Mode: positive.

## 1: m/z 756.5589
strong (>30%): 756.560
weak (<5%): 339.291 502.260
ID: Lipid HexCer 34:0;O4 (C40H79NO10, [M+Na]+); chains and positions are not fixed. Another ion of the same compound would help confirm this. (p = 0.93). Eluted at 11.4 min.
Assigned peaks: 756.560: C40H79NNaO10+ (precursor) | 502.260: C22H41NNaO10+ | 339.291: C21H39O3+

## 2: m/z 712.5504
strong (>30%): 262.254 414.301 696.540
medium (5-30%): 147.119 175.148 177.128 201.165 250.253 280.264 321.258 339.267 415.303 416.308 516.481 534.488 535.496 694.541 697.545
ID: Ion C44H74NO6+, likely [M+H]+ of C44H73NO6; structure open. (p = 0.80). Eluted at 11.4 min.
Assigned peaks: 694.541: C44H72NO5+ | 534.488: C34H64NO3+ | 414.301: C26H40NO3+ | 339.267: C24H35O+ | 321.258: C24H33+ | 280.264: C18H34NO+ | 262.254: C18H32N+ | 250.253: C17H32N+ | 201.165: C15H21+ | 177.128: C12H17O+ | 175.148: C13H19+
Structure candidates for C44H73NO6 [M+H]+, most likely first: CCCCCC=CCC=CCCCCCCCC(=O)OC1CCC2(C)C(CCC3C2CC(O)C2(C)C(C(C)CCC(=O)NCC(=O)O)CCC32)C1, p=24% | CCCCCC=CCC=CCCCCCCCC(=O)OC1CCC2(C)C(C1)CC(O)C1C2CCC2(C)C(C(C)CCC(=O)NCC(=O)O)CCC12 (in silico), p=11% | other, p=65%

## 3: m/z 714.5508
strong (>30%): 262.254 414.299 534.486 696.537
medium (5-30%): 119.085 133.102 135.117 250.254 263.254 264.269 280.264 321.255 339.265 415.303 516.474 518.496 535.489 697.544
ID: A weak lead: HexCer 34:2;O3, C40H75NO9, [M+H]+. (p = 0.57). Eluted at 11.4 min.
Assigned peaks: 696.537: C40H74NO8+ | 534.486: C34H64NO3+ | 280.264: C18H34NO+ | 264.269: C18H34N+ | 262.254: C18H32N+ | 250.254: C17H32N+ | 135.117: C10H15+ | 133.102: C10H13+ | 119.085: C9H11+

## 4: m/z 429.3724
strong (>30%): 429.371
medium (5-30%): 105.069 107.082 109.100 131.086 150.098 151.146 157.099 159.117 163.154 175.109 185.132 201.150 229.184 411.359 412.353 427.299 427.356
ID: Ion formula C29H49O2+; adduct and structure open. Eluted at 11.5 min.

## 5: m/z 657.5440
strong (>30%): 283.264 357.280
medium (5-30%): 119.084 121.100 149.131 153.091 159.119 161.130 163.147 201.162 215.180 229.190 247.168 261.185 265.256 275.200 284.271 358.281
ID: Ion C42H73O5+, likely [M+H]+ of C42H72O5; structure open. (p = 0.81). Eluted at 11.5 min.
Assigned peaks: 357.280: C24H37O2+ | 283.264: C18H35O2+ | 275.200: C18H27O2+ | 261.185: C17H25O2+ | 247.168: C16H23O2+ | 215.180: C16H23+ | 201.162: C15H21+ | 153.091: C9H13O2+
Structure candidates for C42H72O5 [M+H]+, most likely first: CCCCCCCCC=CCCCCCCCC(=O)OC1CCC2(C)C(CCC3C2CC(O)C2(C)C(C(C)CCC(=O)O)CCC32)C1, p=30% | CCCCCCCCC=CCCCCCCCC(=O)OC1CCC2(C)C(C1)CC(O)C1C2CCC2(C)C(C(C)CCC(=O)O)CCC12 (in silico), p=7% | other, p=63%

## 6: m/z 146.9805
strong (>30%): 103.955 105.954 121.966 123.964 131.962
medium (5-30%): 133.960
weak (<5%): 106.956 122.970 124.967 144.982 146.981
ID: Likely inorganic or metal-containing ion. (p = 0.80). Eluted at 11.6 min.

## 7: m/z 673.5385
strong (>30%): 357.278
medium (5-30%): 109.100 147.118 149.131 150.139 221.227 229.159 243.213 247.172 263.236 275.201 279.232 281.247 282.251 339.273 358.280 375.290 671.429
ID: [M+H]+ of C42H72O6; a weak lead is CCCCCCCCC=CCCCCCCCC(=O)OC1CCC2(C)C(C1)CC(O)C1C2CC(O)C2(C)C(C(C)CCC(=O)O)CCC12 or something close to it. (p = 0.61). Eluted at 11.7 min.
Assigned peaks: 375.290: C24H39O3+ | 357.278: C24H37O2+ | 281.247: C18H33O2+ | 279.232: C18H31O2+ | 275.201: C18H27O2+ | 263.236: C18H31O+ | 229.159: C16H21O+ | 221.227: C16H29+ | 147.118: C11H15+ | 109.100: C8H13+

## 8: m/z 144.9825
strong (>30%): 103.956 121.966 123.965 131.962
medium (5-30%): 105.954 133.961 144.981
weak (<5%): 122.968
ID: Likely inorganic or metal-containing ion. (p = 0.80). Eluted at 11.7 min.

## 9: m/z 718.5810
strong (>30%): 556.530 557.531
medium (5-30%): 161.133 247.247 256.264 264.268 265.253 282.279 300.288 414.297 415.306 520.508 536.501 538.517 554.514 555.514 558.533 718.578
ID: Ion C40H80NO9+, likely [M+H]+ of C40H79NO9; structure open. (p = 0.76). Eluted at 11.7 min.
Assigned peaks: 718.578: C40H80NO9+ (precursor) | 556.530: C34H70NO4+ | 555.514: C38H67O2+ | 554.514: C34H68NO4+ | 538.517: C34H68NO3+ | 536.501: C34H66NO3+ | 520.508: C34H66NO2+ | 415.306: C23H43O6+ | 300.288: C18H38NO2+ | 282.279: C18H36NO+ | 265.253: C18H33O+ | 264.268: C18H34N+ | 256.264: C16H34NO+ | 161.133: C12H17+

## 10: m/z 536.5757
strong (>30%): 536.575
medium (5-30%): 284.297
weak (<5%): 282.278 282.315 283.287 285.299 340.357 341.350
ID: Ion formula C36H74NO+; adduct and structure open. Eluted at 11.7 min.

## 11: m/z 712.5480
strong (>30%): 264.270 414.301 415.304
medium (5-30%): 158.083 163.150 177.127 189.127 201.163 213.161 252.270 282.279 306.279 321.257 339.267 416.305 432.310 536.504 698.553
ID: Ion C44H74NO6+, likely [M+H]+ of C44H73NO6; structure open. (p = 0.81). Eluted at 11.9 min.
Assigned peaks: 536.504: C34H66NO3+ | 432.310: C26H42NO4+ | 414.301: C26H40NO3+ | 339.267: C24H35O+ | 321.257: C24H33+ | 306.279: C20H36NO+ | 282.279: C18H36NO+ | 264.270: C18H34N+ | 201.163: C15H21+ | 189.127: C13H17O+ | 177.127: C12H17O+
Structure candidates for C44H73NO6 [M+H]+, most likely first: CCCCCC=CCC=CCCCCCCCC(=O)OC1CCC2(C)C(CCC3C2CC(O)C2(C)C(C(C)CCC(=O)NCC(=O)O)CCC32)C1, p=47% | CCCCCC=CCC=CCCCCCCCC(=O)OC1CCC2(C)C(C1)CC(O)C1C2CCC2(C)C(C(C)CCC(=O)NCC(=O)O)CCC12 (in silico), p=5% | other, p=48%

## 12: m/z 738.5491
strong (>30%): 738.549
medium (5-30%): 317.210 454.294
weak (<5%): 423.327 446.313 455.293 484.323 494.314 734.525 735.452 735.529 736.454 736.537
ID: Ion formula probably C40H77NNaO9+. This scan alone may not settle the call. Eluted at 11.9 min.

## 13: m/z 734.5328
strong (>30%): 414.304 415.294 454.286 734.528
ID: Ion formula C44H73NNaO6+; adduct and structure open. Another ion of the same compound would help confirm this. Eluted at 11.9 min.

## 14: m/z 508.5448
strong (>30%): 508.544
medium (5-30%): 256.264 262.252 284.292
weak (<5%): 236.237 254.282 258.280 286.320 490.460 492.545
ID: Ion formula probably C34H70NO+. Eluted at 12.0 min.

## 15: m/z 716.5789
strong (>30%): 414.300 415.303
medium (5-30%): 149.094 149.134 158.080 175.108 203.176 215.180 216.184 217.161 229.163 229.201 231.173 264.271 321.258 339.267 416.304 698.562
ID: Ion C44H78NO6+, likely [M+H]+ of C44H77NO6; structure open. This scan alone may not settle the call. (p = 0.70). Eluted at 12.0 min.
Assigned peaks: 414.300: C26H40NO3+ | 339.267: C24H35O+ | 321.258: C24H33+ | 231.173: C16H23O+ | 215.180: C16H23+ | 158.080: C7H12NO3+
Structure candidates for C44H77NO6 [M+H]+, most likely first: CCCCCCCCCCCCCCCCCC(=O)OC1CCC2(C)C(CCC3C2CC(O)C2(C)C(C(C)CCC(=O)NCC(=O)O)CCC32)C1, p=30% | other, p=70%

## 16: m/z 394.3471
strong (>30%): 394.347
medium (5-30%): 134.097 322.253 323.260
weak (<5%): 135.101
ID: Likely DODPA, CC(C)(C)CC(C)(C)c1ccc(Nc2ccc(C(C)(C)CC(C)(C)C)cc2)cc1 (C28H43N, [M+H]+). Likely class: Benzene and substituted derivatives. (p = 0.71). Eluted at 12.1 min.
Assigned peaks: 394.347: C28H44N+ (precursor) | 323.260: C23H33N+• | 322.253: C23H32N+ (*C(C)(C)c1ccc(Nc2ccc(C(C)(C)CC(C)(C)C)cc2)cc1) | 134.097: C9H12N+
Structure candidates for C28H43N [M+H]+, most likely first: DODPA, CC(C)(C)CC(C)(C)c1ccc(Nc2ccc(C(C)(C)CC(C)(C)C)cc2)cc1, p=71% | CCCCCC(C)(C)c1ccc(Nc2ccc(C(C)(C)CCCCC)cc2)cc1, p=12% | CCC(C)(C)C(C)(C)c1ccc(Nc2ccc(C(C)(C)C(C)(C)CC)cc2)cc1, p=4% | other, p=13%

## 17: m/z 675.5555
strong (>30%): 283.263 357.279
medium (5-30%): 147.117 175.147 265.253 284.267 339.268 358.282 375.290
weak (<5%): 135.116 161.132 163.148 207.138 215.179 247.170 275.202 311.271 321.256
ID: Ion C42H75O6+, likely [M+H]+ of C42H74O6; structure open. (p = 0.89). Eluted at 12.1 min.
Assigned peaks: 375.290: C24H39O3+ | 357.279: C24H37O2+ | 339.268: C24H35O+ | 321.256: C24H33+ | 283.263: C18H35O2+ | 265.253: C18H33O+ | 247.170: C16H23O2+ | 207.138: C13H19O2+ | 175.147: C13H19+ | 163.148: C12H19+ | 161.132: C12H17+ | 147.117: C11H15+ | 135.116: C10H15+
Structure candidates for C42H74O6 [M+H]+, most likely first: CCCCCCC(O)CCCCCCCCCCC(=O)OC1CCC2(C)C(CCC3C2CC(O)C2(C)C(C(C)CCC(=O)O)CCC32)C1 (in silico), p=8% | CCCCCCC(O)CCCCCCCCCCC(=O)OC1CCC2(C)C(C1)CC(O)C1C2CCC2(C)C(C(C)CCC(=O)O)CCC12 (in silico), p=6% | other, p=86%

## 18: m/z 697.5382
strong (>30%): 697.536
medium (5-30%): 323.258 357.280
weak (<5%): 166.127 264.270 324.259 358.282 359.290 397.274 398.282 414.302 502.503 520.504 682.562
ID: Ion formula probably C42H74NaO6+. This scan alone may not settle the call. Eluted at 12.1 min.

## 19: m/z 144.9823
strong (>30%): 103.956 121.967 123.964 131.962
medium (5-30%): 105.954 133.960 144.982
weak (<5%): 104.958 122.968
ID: Likely inorganic or metal-containing ion. (p = 0.80). Eluted at 12.2 min.

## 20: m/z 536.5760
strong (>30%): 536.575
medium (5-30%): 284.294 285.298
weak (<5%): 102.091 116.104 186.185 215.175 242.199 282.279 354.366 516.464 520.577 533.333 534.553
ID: [M+H]+ of C36H73NO; a weak lead is N-octadecyloctadecanamide, CCCCCCCCCCCCCCCCCCNC(=O)CCCCCCCCCCCCCCCCC or something close to it. This scan alone may not settle the call. (p = 0.51). Eluted at 12.2 min.
Assigned peaks: 536.575: C36H74NO+ (precursor) | 284.294: C18H38NO+ | 282.279: C18H36NO+ | 186.185: C11H24NO+ | 102.091: C5H12NO+
Structure candidates for C36H73NO [M+H]+, most likely first: N-octadecyloctadecanamide, CCCCCCCCCCCCCCCCCCNC(=O)CCCCCCCCCCCCCCCCC, p=51% | 16-methyl-N-(16-methylheptadecyl)heptadecanamide, CC(C)CCCCCCCCCCCCCCCNC(=O)CCCCCCCCCCCCCCC(C)C, p=4% | other, p=45%

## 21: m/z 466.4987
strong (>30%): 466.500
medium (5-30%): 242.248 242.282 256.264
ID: Ion formula probably C31H64NO+. (p = 0.82). Eluted at 12.2 min.
Assigned peaks: 466.500: C31H64NO+ (precursor) | 256.264: C16H34NO+ | 242.248: C15H32NO+
Structure candidates for C31H63NO [M+H]+, most likely first: 2-hexyl-2-methyl-N-(7-methyltetradecan-7-yl)nonanamide, CCCCCCCC(C)(CCCCCC)NC(=O)C(C)(CCCCCC)CCCCCCC, p=7% | 2-(pentadecan-8-ylamino)-4-pentylundecan-3-one, CCCCCCCC(CCCCCCC)NC(C)C(=O)C(CCCCC)CCCCCCC, p=4% | other, p=89%

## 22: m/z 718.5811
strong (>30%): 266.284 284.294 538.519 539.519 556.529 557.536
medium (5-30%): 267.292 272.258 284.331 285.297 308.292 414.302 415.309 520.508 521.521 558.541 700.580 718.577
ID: A weak lead: HexCer 34:0;O3, C40H79NO9, [M+H]+. (p = 0.57). Eluted at 12.2 min.
Assigned peaks: 718.577: C40H80NO9+ (precursor) | 556.529: C34H70NO4+ | 539.519: C38H67O+ | 538.519: C34H68NO3+ | 520.508: C34H66NO2+ | 284.331: C19H42N+ | 284.294: C18H38NO+ | 272.258: C16H34NO2+ | 266.284: C18H36N+

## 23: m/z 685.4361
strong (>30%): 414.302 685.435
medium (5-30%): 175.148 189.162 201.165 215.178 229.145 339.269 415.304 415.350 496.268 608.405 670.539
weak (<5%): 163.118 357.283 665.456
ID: Likely Tris(2,4-di-tert-butylphenyl)phosphate, CC(C)(C)c1ccc(OP(=O)(Oc2ccc(C(C)(C)C)cc2C(C)(C)C)Oc2ccc(C(C)(C)C)cc2C(C)(C)C)c(C(C)(C)C)c1 (C42H63O4P, [M+Na]+). Likely class: Organic phosphoric acids and derivatives. Another ion of the same compound would help confirm this. (p = 0.73). Eluted at 12.4 min.
Assigned peaks: 685.435: C42H63NaO4P+ (precursor) | 496.268: C28H42NaO4P+• | 339.269: C24H35O+ | 201.165: C15H21+ | 175.148: C13H19+

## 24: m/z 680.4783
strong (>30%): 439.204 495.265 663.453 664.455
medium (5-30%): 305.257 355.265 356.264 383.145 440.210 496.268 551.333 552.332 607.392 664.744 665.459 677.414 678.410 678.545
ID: Likely Tris(2,4-di-tert-butylphenyl)phosphate, CC(C)(C)c1ccc(OP(=O)(Oc2ccc(C(C)(C)C)cc2C(C)(C)C)Oc2ccc(C(C)(C)C)cc2C(C)(C)C)c(C(C)(C)C)c1 (C42H63O4P, [M+NH4]+). Likely class: Organic phosphoric acids and derivatives. (p = 0.77). Eluted at 12.4 min.
Assigned peaks: 663.453: C42H64O4P+ | 607.392: C38H56O4P+ | 495.265: C30H40O4P+ | 439.204: C26H32O4P+
Structure candidates for C42H63O4P [M+NH4]+, most likely first: Tris(2,4-di-tert-butylphenyl)phosphate, CC(C)(C)c1ccc(OP(=O)(Oc2ccc(C(C)(C)C)cc2C(C)(C)C)Oc2ccc(C(C)(C)C)cc2C(C)(C)C)c(C(C)(C)C)c1, p=77% | other, p=23%

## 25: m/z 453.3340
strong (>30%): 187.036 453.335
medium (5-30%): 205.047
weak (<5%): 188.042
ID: Ion formula probably C28H46NaO3+. (p = 0.58). Eluted at 12.4 min.
Assigned peaks: 453.335: C28H46NaO3+ (precursor) | 187.036: C9H8NaO3+
Structure candidates for C28H46O3 [M+Na]+, most likely first: Cc1c(O)cc2c(c1C=O)OC(C)(CCCC(C)CCCC(C)CCCC(C)C)CC2, p=11% | Cc1cc(O)c(C=O)c2c1OC(C)(CCCC(C)CCCC(C)CCCC(C)C)CC2, p=10% | CC(=O)c1c(O)ccc2c1OC(C)(CCCC(C)CCCC(C)CCCC(C)C)CC2, p=6% | CC(=O)c1cc2c(cc1O)OC(C)(CCCC(C)CCCC(C)CCCC(C)C)CC2, p=4% | other, p=69%

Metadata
Organism: Homo sapiens
Acquired on: maXis
Study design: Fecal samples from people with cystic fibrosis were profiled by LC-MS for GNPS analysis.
Material: feces
Clinical group: cystic fibrosis
Study: CF Fecal study
Accession: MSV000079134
